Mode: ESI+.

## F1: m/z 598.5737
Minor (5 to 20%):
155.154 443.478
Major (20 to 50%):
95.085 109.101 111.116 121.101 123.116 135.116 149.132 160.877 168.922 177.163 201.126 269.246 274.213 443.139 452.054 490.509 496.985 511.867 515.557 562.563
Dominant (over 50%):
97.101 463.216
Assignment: C37H76NO4+; most likely C37H72O4 as [M+NH4]+. No structure assigned. (p = 0.74). Eluted at 4027 s.
Chance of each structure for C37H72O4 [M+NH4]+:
9-icosanoyloxyheptadecanoic acid, CCCCCCCCCCCCCCCCCCCC(=O)OC(CCCCCCCC)CCCCCCCC(=O)O 0.08
7-tetracosanoyloxytridecanoic acid, CCCCCCCCCCCCCCCCCCCCCCCC(=O)OC(CCCCCC)CCCCCC(=O)O 0.06
36-methoxy-36-oxohexatriacontanoic acid, COC(=O)CCCCCCCCCCCCCCCCCCCCCCCCCCCCCCCCCCC(=O)O 0.06
8-henicosanoyloxyhexadecanoic acid, CCCCCCCCCCCCCCCCCCCCC(=O)OC(CCCCCCCC)CCCCCCC(=O)O 0.04
none of these 0.76
Peaks:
95.085 C7H11+
97.101 C7H13+
109.101 C8H13+
111.116 C8H15+
121.101 C9H13+
123.116 C9H15+
135.116 C10H15+
149.132 C11H17+
177.163 C13H21+
269.246 C17H33O2+

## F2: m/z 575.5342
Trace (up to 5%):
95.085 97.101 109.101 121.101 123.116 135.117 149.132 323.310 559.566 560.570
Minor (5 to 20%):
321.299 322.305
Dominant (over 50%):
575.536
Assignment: Ion formula probably C36H72NaO3+. This ion alone may not settle the call. Eluted at 4048 s.

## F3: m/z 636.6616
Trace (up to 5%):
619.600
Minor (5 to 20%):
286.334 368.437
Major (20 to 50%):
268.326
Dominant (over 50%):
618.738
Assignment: Ion formula C42H86NO2+; adduct and structure open. This scan alone may not settle the call. Some main peaks are unassigned, so the spectrum may be mixed. Eluted at 4019 s.

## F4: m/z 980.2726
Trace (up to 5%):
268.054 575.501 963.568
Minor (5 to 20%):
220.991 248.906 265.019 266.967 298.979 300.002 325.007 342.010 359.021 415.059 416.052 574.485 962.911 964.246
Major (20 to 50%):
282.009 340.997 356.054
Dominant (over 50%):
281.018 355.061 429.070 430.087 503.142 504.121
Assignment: Reads as siloxane background ion. This scan alone may not settle the call. (p = 0.93). Eluted at 4053 s.

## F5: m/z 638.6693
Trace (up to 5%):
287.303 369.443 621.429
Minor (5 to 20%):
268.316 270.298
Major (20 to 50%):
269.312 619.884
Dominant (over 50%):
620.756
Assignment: Ion formula probably C42H86NO2+. What was isolated is the M+2 isotope of that ion. Eluted at 4026 s.

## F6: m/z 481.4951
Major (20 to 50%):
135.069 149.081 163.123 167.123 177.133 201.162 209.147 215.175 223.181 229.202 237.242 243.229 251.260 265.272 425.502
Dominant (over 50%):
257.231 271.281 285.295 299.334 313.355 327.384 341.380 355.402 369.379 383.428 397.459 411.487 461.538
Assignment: Ion formula probably C32H65O2+. This scan alone may not settle the call. Some main peaks are unassigned, so the spectrum may be mixed. Eluted at 4048 s.

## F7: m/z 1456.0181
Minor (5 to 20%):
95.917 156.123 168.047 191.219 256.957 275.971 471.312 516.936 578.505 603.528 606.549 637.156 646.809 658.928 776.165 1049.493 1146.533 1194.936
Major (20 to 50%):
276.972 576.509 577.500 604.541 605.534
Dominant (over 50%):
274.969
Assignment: Ion formula probably C81H149O17P2+. This ion alone may not settle the call. Eluted at 4014 s.

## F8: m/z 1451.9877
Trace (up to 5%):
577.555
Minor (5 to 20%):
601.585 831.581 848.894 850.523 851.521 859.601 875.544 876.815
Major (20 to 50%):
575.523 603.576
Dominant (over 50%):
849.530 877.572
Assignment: Ion formula probably C79H146NaO17P2+. This scan alone may not settle the call. Some main peaks are unassigned, so the spectrum may be mixed. Eluted at 4003 s.

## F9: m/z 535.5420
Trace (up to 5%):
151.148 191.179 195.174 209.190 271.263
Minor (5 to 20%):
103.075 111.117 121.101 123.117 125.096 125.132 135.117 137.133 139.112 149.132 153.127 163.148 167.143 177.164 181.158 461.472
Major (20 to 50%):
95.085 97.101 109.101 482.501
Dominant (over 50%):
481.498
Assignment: Reads as inorganic or metal-containing ion. This scan alone may not settle the call. (p = 0.77). Eluted at 4047 s.

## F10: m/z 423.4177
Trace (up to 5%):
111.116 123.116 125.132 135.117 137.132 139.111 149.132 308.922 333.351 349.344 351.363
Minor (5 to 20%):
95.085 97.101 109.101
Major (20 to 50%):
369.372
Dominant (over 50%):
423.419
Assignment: Candidate ion formulas, none certain: C28H55O2+ (score 0.88, explains 92%). The first would be C28H54O2 as [M+H]+. If C28H55O2+: main product ions: 369.372 C24H49O2+, 351.363 C24H47O+, 333.351 C24H45+, 149.132 C11H17+, 139.111 C9H15O+, 137.132 C10H17+, 135.117 C10H15+, 125.132 C9H17+, 123.116 C9H15+, 111.116 C8H15+, 109.101 C8H13+, 97.101 C7H13+, 95.085 C7H11+. Eluted at 4087 s.

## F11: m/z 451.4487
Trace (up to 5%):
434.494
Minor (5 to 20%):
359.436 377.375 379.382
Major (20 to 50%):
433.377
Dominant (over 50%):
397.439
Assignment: Ion formula probably C30H59O2+. (p = 0.84). Eluted at 4024 s.
Chance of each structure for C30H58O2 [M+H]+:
Cetyl myristoleate, CCCCC=CCCCCCCCC(=O)OCCCCCCCCCCCCCCCC 0.07
Lauryl oleate, CCCCCCCCC=CCCCCCCCC(=O)OCCCCCCCCCCCC 0.04
none of these 0.89
Peaks:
397.439 C27H57O+ (loss of C3H2O)

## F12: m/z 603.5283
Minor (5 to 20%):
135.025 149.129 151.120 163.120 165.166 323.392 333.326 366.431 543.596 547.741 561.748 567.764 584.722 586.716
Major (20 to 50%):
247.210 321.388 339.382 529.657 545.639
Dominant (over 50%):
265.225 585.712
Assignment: Ion formula C39H71O4+; adduct and structure open. This scan alone may not settle the call. Eluted at 4064 s.

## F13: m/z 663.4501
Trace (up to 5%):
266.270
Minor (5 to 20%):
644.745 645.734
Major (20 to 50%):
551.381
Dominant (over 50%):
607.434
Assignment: Ion formula C42H64O4P+; adduct and structure open. This scan alone may not settle the call. Some main peaks are unassigned, so the spectrum may be mixed. Eluted at 4045 s.

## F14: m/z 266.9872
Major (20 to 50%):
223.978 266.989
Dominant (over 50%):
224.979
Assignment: Reads as inorganic or metal-containing ion. (p = 0.80). Eluted at 4060 s.

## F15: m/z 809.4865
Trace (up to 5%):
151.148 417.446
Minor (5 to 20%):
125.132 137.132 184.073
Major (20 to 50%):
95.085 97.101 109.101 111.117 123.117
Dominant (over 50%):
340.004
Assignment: Small ions: 137.132 C10H17+, 125.132 C9H17+, 123.117 C9H15+, 111.117 C8H15+, 109.101 C8H13+, 97.101 C7H13+, 95.085 C7H11+. Eluted at 4040 s.

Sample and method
Organism: Homo sapiens
Mass spectrometer: LTQ Orbitrap Velos
Time: 18 hours
Treatment: MERS-CoV delta35 mutant infection
Material: Calu-3 2B4 cells
Method: lipidomics, positive mode
Dataset: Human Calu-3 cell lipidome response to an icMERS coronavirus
